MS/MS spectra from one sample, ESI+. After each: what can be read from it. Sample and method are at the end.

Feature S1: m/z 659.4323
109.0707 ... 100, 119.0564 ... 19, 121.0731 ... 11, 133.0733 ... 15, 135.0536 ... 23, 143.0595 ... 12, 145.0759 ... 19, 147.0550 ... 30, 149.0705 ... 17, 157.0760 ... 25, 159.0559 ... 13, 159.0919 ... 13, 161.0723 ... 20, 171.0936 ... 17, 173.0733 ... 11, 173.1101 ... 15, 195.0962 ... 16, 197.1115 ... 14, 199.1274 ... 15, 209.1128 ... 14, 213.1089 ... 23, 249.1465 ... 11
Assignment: Tentative composition C42H59O6+. Another ion of the same compound would help confirm this. Some main peaks are unassigned, so the spectrum may be mixed. Retention 407 s.

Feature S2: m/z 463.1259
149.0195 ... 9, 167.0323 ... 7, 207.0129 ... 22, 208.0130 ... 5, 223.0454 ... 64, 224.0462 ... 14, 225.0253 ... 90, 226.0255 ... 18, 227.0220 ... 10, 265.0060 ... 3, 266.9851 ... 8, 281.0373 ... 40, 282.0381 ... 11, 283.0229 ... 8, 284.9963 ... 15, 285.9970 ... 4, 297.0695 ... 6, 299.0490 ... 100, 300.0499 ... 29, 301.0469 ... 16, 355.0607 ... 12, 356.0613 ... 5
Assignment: Tentative composition C22H23O11+. Another ion of the same compound would help confirm this. Retention 385 s.

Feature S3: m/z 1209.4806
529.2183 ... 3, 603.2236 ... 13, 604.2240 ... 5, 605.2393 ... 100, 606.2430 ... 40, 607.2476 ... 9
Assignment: Tentative composition C70H65N8O12+. Another ion of the same compound would help confirm this. Some main peaks are unassigned, so the spectrum may be mixed. Retention 402 s.

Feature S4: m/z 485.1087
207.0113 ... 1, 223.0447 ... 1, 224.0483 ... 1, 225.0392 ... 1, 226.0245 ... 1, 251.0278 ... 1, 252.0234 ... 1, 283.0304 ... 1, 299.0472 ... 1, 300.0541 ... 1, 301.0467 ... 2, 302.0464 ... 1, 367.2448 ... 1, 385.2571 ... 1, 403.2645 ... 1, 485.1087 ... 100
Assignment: Tentative composition C22H22NaO11+. This scan alone may not settle the call. Retention 384 s.
Peak formulas, by exact mass: 207.0113 = C4H8NaO8+; 223.0447 = C7H11O8+; 225.0392 = C10H9O6+; 283.0304 = C8H11O11+; 485.1087 = C22H22NaO11+ precursor

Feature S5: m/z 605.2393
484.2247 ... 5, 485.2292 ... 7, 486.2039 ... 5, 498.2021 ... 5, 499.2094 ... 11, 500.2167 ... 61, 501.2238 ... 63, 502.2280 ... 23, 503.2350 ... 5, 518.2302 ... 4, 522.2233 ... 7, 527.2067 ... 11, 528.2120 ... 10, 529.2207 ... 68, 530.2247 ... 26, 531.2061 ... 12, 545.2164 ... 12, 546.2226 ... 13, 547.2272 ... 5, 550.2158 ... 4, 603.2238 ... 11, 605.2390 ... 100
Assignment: Tentatively C=Cc1c(C)c2cc3nc(c4c5[nH]c(cc6nc(cc1[nH]2)C(C)=C6CC)c(C)c5C(=O)C4(O)C(=O)OC)C(C=CC(=O)O)=C3C (C35H32N4O6, [M+H]+). Retention 402 s.
Peak formulas, by exact mass: 500.2167 = C29H30N3O5+ loss of C6H3NO; 503.2350 = C33H31N2O3+ loss of C2H2N2O3; 522.2233 = C33H32NO5+ loss of C2HN3O; 527.2067 = C33H27N4O3+ loss of C2H6O3; 529.2207 = C33H29N4O3+ loss of C2H4O3; 531.2061 = C32H27N4O4+ loss of C3H6O2; 545.2164 = C33H29N4O4+ loss of C2H4O2; 605.2390 = C35H33N4O6+ precursor
Ranked candidates for C35H32N4O6 [M+H]+: C=Cc1c(C)c2cc3nc(c4c5[nH]c(cc6nc(cc1[nH]2)C(C)=C6CC)c(C)c5C(=O)C4(O)C(=O)OC)C(C=CC(=O)O)=C3C 0.53; none of these 0.47

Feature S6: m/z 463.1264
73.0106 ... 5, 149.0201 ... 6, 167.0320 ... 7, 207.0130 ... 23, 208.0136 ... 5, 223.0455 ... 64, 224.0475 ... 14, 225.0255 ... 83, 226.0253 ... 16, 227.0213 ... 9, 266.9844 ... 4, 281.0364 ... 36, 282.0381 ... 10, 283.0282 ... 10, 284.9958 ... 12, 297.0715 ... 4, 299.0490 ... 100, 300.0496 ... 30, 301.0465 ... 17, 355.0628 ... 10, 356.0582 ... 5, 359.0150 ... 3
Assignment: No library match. Candidate ion formulas, none certain: C16H24N4O10P+, score 0.11. Retention 390 s.

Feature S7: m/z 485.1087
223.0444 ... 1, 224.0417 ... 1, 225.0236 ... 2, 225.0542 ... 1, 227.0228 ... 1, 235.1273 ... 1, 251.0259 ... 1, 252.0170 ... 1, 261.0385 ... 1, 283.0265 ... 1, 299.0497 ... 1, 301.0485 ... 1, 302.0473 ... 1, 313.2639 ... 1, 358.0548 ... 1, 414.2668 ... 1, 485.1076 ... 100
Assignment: Tentative composition C22H22NaO11+. This scan alone may not settle the call. Retention 387 s.
Peak formulas, by exact mass: 223.0444 = C7H11O8+; 225.0236 = C6H9O9+; 225.0542 = C14H9O3+; 283.0265 = C6H12NaO11+; 299.0497 = C14H12NaO6+ loss of C8H10O5; 485.1076 = C22H22NaO11+ precursor

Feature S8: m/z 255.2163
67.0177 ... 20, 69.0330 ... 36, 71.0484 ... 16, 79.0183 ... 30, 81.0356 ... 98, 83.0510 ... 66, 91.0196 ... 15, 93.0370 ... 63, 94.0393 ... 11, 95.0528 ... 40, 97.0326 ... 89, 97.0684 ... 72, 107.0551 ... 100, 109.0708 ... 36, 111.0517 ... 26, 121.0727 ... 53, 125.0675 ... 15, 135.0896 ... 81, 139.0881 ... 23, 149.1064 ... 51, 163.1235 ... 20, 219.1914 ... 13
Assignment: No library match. No formula scored well. Losses from the precursor: 2 H2O to 219.1914. Retention 392 s.

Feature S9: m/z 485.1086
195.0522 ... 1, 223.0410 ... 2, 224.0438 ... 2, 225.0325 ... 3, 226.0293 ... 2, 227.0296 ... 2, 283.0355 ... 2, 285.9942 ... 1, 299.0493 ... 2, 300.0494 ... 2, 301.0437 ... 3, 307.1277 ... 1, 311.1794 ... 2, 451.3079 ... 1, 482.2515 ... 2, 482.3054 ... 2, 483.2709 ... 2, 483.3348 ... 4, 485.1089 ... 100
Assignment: Tentative composition C22H22NaO11+. This scan alone may not settle the call. Retention 391 s.

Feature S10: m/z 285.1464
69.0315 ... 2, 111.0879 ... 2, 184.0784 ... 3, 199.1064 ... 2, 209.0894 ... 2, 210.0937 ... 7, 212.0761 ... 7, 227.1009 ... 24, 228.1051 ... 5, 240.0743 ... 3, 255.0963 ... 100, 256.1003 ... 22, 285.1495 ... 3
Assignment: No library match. Candidate ion formulas, none certain: C13H21N2O5+, score 0.16. Retention 359 s.

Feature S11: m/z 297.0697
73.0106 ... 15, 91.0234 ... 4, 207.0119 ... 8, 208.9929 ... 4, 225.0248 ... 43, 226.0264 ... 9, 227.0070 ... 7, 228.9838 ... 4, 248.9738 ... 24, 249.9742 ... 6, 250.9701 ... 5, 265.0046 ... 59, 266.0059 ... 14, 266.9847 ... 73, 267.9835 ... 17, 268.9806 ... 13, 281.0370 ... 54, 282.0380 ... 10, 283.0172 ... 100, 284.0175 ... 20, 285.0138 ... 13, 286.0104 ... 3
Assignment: Likely metal adduct ion. Retention 386 s.

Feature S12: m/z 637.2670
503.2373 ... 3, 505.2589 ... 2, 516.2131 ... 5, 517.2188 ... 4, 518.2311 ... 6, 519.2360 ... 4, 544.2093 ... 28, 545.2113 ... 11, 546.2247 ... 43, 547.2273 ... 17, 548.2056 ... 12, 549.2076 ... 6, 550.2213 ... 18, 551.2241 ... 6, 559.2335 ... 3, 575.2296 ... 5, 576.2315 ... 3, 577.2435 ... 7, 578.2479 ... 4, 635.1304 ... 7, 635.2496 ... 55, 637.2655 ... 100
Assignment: Tentative composition C35H41O11+. The call may need more than this one scan. Retention 404 s.
Peak formulas, by exact mass: 505.2589 = C31H37O6+ loss of C4H4O5; 517.2188 = C31H33O7+ loss of C4H8O4; 519.2360 = C31H35O7+ loss of C4H6O4; 549.2076 = C31H33O9+ loss of C4H8O2; 559.2335 = C33H35O8+ loss of C2H6O3; 575.2296 = C33H35O9+ loss of C2H6O2; 577.2435 = C33H37O9+ loss of C2H4O2; 637.2655 = C35H41O11+ precursor
Ranked candidates for C35H40O11 [M+H]+: chloramultilide D, CC=C(C)C(=O)OCC1(O)C2CC2C2(C)C3CC4(O)C5=C(C6=C(C)C(=O)OC6(O)C(O)C5(C)C5CC54)C34OC(=O)C(CO)=C4CC12 0.11; none of these 0.89

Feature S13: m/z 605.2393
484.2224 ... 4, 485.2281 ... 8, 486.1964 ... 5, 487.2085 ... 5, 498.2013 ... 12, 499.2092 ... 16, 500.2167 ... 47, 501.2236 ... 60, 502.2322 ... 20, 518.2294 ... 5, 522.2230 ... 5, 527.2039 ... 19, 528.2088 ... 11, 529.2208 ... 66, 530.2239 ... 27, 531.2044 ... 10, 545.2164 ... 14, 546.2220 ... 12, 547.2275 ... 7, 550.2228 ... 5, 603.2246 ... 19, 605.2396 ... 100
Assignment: Tentatively C=Cc1c(C)c2cc3nc(c4c5[nH]c(cc6nc(cc1[nH]2)C(C)=C6CC)c(C)c5C(=O)C4(O)C(=O)OC)C(C=CC(=O)O)=C3C (C35H32N4O6, [M+H]+). Retention 404 s.
Peak formulas, by exact mass: 498.2013 = C29H28N3O5+ loss of C6H5NO; 500.2167 = C29H30N3O5+ loss of C6H3NO; 522.2230 = C33H32NO5+ loss of C2HN3O; 528.2088 = C30H30N3O6+ loss of C5H3N; 529.2208 = C33H29N4O3+ loss of C2H4O3; 531.2044 = C32H27N4O4+ loss of C3H6O2; 545.2164 = C33H29N4O4+ loss of C2H4O2; 550.2228 = C34H32NO6+ loss of CHN3; 605.2396 = C35H33N4O6+ precursor
Ranked candidates for C35H32N4O6 [M+H]+: C=Cc1c(C)c2cc3nc(c4c5[nH]c(cc6nc(cc1[nH]2)C(C)=C6CC)c(C)c5C(=O)C4(O)C(=O)OC)C(C=CC(=O)O)=C3C 0.52; none of these 0.48

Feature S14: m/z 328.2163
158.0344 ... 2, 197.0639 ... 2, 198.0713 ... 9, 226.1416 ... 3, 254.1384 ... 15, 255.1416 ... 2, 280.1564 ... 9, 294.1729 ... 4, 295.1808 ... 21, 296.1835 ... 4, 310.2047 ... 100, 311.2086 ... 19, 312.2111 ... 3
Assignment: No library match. No formula scored well. Losses from the precursor: H2O to 310.2047. Retention 326 s.

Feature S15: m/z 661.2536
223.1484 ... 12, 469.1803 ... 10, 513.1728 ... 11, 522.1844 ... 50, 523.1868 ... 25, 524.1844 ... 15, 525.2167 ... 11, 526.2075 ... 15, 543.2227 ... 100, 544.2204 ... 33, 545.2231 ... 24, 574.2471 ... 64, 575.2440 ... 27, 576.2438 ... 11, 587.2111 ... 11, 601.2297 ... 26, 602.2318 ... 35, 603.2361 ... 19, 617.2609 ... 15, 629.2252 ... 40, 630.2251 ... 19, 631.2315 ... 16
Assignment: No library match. No formula scored well. Losses from the precursor: CH4O to 629.2252, CO2 to 617.2609, C2H4O2 to 601.2297, C3H2O3 to 575.2440. Retention 359 s.

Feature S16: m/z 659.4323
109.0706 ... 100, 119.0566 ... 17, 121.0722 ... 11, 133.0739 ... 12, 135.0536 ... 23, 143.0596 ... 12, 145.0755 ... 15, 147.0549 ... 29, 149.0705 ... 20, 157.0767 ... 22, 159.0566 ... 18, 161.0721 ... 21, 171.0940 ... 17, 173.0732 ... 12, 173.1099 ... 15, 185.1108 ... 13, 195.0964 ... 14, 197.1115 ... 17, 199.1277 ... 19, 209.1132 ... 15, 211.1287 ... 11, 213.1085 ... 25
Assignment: Tentative composition C42H59O6+. Another ion of the same compound would help confirm this. Some main peaks are unassigned, so the spectrum may be mixed. Retention 405 s.

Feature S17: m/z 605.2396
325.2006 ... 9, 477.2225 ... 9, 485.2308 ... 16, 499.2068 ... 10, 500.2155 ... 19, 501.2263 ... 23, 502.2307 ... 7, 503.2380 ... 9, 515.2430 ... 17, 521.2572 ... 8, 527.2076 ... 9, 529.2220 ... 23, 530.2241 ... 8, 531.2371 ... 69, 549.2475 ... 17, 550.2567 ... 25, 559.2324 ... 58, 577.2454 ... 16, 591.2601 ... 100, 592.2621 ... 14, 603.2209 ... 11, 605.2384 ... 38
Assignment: C35H33N4O6+; most likely C35H32N4O6 as [M+H]+. No structure assigned. Retention 406 s.
Peak formulas, by exact mass: 499.2068 = C31H31O6+ loss of C4H2N4; 500.2155 = C29H30N3O5+ loss of C6H3NO; 515.2430 = C33H31N4O2+ loss of C2H2O4; 521.2572 = C32H33N4O3+ loss of C3O3; 527.2076 = C33H27N4O3+ loss of C2H6O3; 529.2220 = C33H29N4O3+ loss of C2H4O3; 531.2371 = C33H31N4O3+ loss of C2H2O3; 549.2475 = C33H33N4O4+ loss of C2O2; 559.2324 = C34H31N4O4+ loss of CH2O2; 577.2454 = C34H33N4O5+ loss of CO; 605.2384 = C35H33N4O6+ precursor

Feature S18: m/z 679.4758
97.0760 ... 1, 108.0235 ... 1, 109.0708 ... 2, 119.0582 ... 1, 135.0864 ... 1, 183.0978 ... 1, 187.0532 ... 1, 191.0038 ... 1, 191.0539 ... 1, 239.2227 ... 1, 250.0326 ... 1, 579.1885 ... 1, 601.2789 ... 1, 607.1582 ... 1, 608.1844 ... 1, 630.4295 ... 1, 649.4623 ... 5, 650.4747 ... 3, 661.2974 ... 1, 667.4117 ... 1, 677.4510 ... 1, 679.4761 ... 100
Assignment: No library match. No formula scored well. Losses from the precursor: CH2O to 649.4623. Low-mass fragments fit 97.0760 C5H9N2+. Retention 372 s.

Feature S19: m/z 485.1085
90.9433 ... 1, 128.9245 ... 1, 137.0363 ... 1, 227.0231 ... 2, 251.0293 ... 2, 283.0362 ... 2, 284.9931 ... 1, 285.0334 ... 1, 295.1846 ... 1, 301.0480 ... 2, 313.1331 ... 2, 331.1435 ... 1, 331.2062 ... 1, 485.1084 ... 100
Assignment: Tentative composition C22H22NaO11+. This scan alone may not settle the call. Retention 389 s.

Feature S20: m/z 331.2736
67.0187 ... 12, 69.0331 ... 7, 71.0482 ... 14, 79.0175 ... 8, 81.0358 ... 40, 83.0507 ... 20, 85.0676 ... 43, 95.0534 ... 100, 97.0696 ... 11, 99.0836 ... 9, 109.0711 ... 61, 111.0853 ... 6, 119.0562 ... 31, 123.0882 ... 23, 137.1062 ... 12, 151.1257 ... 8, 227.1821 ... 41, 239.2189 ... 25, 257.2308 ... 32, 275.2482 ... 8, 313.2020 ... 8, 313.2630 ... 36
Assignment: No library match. No formula scored well. Low-mass fragments fit 79.0175 C5H3O+, 67.0187 C4H3O+. Retention 334 s.

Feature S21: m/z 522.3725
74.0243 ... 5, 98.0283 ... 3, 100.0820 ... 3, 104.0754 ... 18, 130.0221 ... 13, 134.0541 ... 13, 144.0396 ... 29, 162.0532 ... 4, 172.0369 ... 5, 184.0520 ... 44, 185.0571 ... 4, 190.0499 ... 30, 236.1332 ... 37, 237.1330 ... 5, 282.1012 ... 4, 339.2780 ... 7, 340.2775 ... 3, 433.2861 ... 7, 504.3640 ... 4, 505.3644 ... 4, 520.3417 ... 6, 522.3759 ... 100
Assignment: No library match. No formula scored well. Low-mass fragments fit 74.0243 C2H4NO2+. Retention 315 s.

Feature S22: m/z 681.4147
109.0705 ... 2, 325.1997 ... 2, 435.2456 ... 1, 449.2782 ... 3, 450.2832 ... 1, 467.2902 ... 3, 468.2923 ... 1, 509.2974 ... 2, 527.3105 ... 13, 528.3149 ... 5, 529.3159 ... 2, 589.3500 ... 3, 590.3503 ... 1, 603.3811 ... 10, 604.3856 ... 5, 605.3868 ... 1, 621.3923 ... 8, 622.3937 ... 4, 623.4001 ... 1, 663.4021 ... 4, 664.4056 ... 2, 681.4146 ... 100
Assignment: [M+Na]+ of C42H58O6; probably Fucoxanthin, CC(=O)OC1CC(C)(C)C(=C=CC(C)=CC=CC(C)=CC=CC=C(C)C=CC=C(C)C(=O)CC23OC2(C)CC(O)CC3(C)C)C(C)(O)C1 or a near isomer. Retention 406 s.
Peak formulas, by exact mass: 449.2782 = C31H38NaO+; 663.4021 = C42H56NaO5+ loss of H2O; 681.4146 = C42H58NaO6+ precursor
Ranked candidates for C42H58O6 [M+Na]+: Fucoxanthin, CC(=O)OC1CC(C)(C)C(=C=CC(C)=CC=CC(C)=CC=CC=C(C)C=CC=C(C)C(=O)CC23OC2(C)CC(O)CC3(C)C)C(C)(O)C1 0.40; CC(=O)OC1CC(C)(C)C2(C=CC(C)=CC=CC(C)=CC=CC=C(C)C=CC=C(C)C(=O)CC34OC3(C)CC(O)CC4(C)C)OC2(C)C1 0.03; none of these 0.57

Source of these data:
Study organism: Rivulariaceae
MS platform: maXis
Method: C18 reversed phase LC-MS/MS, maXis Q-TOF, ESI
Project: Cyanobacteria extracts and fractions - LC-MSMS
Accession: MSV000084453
